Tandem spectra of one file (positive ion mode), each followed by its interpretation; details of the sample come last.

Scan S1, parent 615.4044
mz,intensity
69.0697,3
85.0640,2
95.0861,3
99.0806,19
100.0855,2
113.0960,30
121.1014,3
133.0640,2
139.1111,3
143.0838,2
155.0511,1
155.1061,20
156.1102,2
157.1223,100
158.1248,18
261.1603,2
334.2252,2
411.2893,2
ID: Candidate ion formulas, none certain: C40H55O5+ 0.56. Top candidate: [M+H]+ of C40H54O5. Under C40H55O5+: peaks explained: 157.1223 C9H17O2+, 155.1061 C9H15O2+, 113.0960 C7H13O+, 99.0806 C6H11O+. RT 7.2 min.

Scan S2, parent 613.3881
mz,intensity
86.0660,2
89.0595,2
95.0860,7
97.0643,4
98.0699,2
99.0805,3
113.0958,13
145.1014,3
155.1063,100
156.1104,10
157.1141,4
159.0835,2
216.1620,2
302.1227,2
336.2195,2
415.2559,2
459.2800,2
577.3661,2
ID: Tentative composition C40H53O5+. RT 7.3 min.
Assigned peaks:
m/z 155.1063 C9H15O2+
m/z 113.0958 C7H13O+
m/z 95.0860 C7H11+

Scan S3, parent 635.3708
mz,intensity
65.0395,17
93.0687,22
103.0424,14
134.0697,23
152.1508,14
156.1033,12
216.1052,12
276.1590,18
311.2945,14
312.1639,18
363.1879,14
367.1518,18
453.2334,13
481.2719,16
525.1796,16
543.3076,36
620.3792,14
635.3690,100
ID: Tentative composition C40H52NaO5+. This ion alone may not settle the call. RT 7.3 min.

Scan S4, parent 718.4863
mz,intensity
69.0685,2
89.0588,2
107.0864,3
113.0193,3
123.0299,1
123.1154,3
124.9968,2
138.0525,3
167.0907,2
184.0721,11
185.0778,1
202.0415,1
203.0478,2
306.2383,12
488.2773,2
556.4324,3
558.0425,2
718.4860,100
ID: Losses from the precursor: C6H10O5 to 556.4324. By mass alone: 89.0588 C4H9O2+. RT 7.5 min.

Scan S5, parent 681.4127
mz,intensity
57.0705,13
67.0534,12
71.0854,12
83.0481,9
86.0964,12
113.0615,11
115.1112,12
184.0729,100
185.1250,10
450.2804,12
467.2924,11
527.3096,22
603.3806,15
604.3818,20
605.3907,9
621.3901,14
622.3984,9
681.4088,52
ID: Losses from the precursor: C2H4O2 to 621.3901. By mass alone: 86.0964 C5H12N+, 71.0854 C5H11+, 67.0534 C5H7+, 57.0705 C4H9+. RT 7.7 min.

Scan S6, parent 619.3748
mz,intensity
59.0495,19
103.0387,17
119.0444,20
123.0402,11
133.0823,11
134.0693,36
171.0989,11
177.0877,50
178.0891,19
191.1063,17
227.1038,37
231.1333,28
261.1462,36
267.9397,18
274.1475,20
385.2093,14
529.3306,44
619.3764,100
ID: Tentative composition C40H52NaO4+. This ion alone may not settle the call. RT 7.9 min.
Assigned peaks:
m/z 619.3764 precursor
m/z 261.1462 C14H22NaO3+
m/z 227.1038 C13H16NaO2+
m/z 191.1063 C12H15O2+
m/z 177.0877 C9H14NaO2+
m/z 171.0989 C7H16NaO3+
m/z 103.0387 C4H7O3+
m/z 59.0495 C3H7O+

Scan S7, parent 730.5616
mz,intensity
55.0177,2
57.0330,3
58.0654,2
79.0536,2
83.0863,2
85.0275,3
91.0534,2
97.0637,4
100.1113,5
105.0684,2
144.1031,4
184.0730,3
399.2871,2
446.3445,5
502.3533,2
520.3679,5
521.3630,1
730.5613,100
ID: By mass alone: 100.1113 C6H14N+, 91.0534 C7H7+, 85.0275 C4H5O2+, 83.0863 C6H11+, 79.0536 C6H7+, 58.0654 C3H8N+, 57.0330 C3H5O+, 55.0177 C3H3O+. Commonly read as 91.0534 (benzyl or tropylium), though other structures fit. RT 8.0 min.

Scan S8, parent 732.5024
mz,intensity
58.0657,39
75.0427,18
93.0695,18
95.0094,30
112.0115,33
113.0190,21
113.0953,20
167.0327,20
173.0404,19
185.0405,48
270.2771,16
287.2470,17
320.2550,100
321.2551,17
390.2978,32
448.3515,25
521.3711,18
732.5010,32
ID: A weak lead: HexCer 34:4;O3, C40H71NO9, [M+Na]+. This ion alone may not settle the call. RT 8.1 min.
Assigned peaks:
m/z 732.5010 precursor
m/z 320.2550 C18H35NNaO2+
m/z 113.0953 C7H13O+
m/z 95.0094 C3H4NaO2+
m/z 93.0695 C7H9+
m/z 58.0657 C3H8N+

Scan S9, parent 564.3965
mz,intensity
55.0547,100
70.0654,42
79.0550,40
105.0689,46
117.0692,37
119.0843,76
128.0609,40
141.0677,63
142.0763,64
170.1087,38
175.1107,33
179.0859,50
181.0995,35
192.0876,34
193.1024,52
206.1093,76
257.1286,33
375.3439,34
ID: By mass alone: 117.0692 C9H9+, 105.0689 C8H9+, 79.0550 C6H7+, 70.0654 C4H8N+, 55.0547 C4H7+. Commonly read as 70.0654 (proline immonium), though other structures fit. RT 8.2 min.

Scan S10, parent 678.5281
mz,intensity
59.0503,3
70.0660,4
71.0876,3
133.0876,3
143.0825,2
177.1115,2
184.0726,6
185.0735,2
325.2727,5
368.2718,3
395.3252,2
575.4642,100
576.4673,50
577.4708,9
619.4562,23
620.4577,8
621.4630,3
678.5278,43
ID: Tentative composition C38H73NNaO7+. RT 8.5 min.
Assigned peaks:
m/z 678.5278 precursor
m/z 619.4562 C35H64NaO7+

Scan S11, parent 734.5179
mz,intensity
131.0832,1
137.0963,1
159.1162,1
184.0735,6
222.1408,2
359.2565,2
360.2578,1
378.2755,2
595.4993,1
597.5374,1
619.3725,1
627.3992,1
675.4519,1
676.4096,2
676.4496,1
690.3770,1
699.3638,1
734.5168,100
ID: By mass alone: 159.1162 C12H15+, 137.0963 C9H13O+. RT 8.5 min.

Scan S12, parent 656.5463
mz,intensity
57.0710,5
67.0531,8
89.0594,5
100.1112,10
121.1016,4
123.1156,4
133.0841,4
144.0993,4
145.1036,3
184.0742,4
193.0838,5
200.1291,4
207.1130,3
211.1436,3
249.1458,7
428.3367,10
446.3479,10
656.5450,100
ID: By mass alone: 121.1016 C9H13+, 100.1112 C6H14N+, 89.0594 C4H9O2+. Commonly read as 89.0594 (polyethylene glycol unit), though other structures fit. RT 8.6 min.

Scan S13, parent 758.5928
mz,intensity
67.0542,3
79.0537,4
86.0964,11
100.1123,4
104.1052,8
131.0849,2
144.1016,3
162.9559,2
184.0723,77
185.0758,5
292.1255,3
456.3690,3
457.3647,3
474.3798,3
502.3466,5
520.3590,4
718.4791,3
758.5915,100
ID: By mass alone: 100.1123 C6H14N+, 86.0964 C5H12N+. RT 8.7 min.

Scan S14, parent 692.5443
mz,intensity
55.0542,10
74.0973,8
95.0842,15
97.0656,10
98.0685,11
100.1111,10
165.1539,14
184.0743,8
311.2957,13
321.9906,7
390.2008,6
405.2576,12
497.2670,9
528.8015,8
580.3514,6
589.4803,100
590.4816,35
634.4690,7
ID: Tentative composition C39H75NNaO7+. This ion alone may not settle the call. RT 8.7 min.
Assigned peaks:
m/z 311.2957 C20H39O2+
m/z 100.1111 C6H14N+
m/z 97.0656 C6H9O+
m/z 74.0973 C4H12N+
m/z 55.0542 C4H7+

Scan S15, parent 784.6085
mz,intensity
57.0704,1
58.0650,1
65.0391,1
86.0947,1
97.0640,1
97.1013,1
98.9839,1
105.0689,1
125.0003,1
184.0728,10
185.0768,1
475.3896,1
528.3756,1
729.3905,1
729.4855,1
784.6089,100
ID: By mass alone: 97.1013 C7H13+, 65.0391 C5H5+, 58.0650 C3H8N+, 57.0704 C4H9+. RT 9.0 min.

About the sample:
Organism or sample type: Tunicata
Instrument: 6545 Q-TOF LC/MS
Preparation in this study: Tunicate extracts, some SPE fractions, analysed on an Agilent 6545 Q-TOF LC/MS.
Method: Agilent 6545 Q-TOF LC/MS
Material: tunicate
Data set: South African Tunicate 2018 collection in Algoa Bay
